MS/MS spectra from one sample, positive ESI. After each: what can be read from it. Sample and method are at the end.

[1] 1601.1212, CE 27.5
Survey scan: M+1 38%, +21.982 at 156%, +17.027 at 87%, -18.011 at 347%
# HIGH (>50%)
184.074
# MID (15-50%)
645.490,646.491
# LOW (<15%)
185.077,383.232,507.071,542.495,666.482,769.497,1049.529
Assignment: Best ion formula, uncertain: C90H160N3O16P2+. Observed at 8.5 min.

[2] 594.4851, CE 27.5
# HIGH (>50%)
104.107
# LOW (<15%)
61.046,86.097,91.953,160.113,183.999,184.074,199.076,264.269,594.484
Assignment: Assigned ions: 184.074 C5H15NO4P+, 104.107 C5H14NO+, 86.097 C5H12N+. Tentatively the lipid LPC O-24:0 (C32H68NO6P, [M+H]+). Observed at 8.5 min.

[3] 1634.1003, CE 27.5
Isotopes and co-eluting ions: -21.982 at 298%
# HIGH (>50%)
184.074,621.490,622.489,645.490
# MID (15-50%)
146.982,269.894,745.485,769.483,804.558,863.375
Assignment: Best ion formula, uncertain: C92H160N2NaO16P2+. This ion alone may not settle the call. Much of the strong signal is not assigned to this ion. Observed at 8.7 min.

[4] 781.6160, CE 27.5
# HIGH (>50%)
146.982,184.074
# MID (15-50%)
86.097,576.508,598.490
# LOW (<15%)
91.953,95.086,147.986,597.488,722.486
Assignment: Ion formula C45H86N2O6P+; adduct and structure open. The spectrum may be mixed. Observed at 9.4 min.

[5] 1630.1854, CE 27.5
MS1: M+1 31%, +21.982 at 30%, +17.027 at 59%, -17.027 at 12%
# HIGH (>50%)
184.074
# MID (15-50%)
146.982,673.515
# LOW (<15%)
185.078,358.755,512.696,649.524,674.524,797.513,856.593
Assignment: Tentatively the lipid PC O-36:2;O2 (C44H86NO9P, [2M+Na]+). This ion alone may not settle the call. Observed at 10.5 min.

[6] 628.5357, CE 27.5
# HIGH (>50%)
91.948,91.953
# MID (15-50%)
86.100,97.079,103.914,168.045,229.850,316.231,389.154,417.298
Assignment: Best ion formula, uncertain: C41H71O4+. What was isolated is the M+1 isotope of that ion. Observed at 10.9 min.

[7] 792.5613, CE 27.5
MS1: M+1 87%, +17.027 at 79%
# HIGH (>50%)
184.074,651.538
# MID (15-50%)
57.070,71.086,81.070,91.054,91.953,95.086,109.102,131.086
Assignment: Low-mass fragments fit 109.102 C8H13+, 95.086 C7H11+, 91.054 C7H7+, 81.070 C6H9+, 71.086 C5H11+. Formula: undetermined. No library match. Observed at 10.9 min.

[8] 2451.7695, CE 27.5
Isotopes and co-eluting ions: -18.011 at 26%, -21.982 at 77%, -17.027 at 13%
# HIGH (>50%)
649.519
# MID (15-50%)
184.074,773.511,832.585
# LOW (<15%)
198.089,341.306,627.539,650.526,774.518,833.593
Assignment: Reads as multiply charged ion. This ion alone may not settle the call. Observed at 11.0 min.

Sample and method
Organism: Mus musculus
MS platform: Thermo Q Exactive Orbitrap
Material: blood plasma
Medium: high-fat diet
Treatment: dimethyl fumarate
Run details: diet: HFD; sample source: Plasma; chromatography: Reversed phase; Thermo Acclaim C30 (150 x 2.1mm,3um)
Project: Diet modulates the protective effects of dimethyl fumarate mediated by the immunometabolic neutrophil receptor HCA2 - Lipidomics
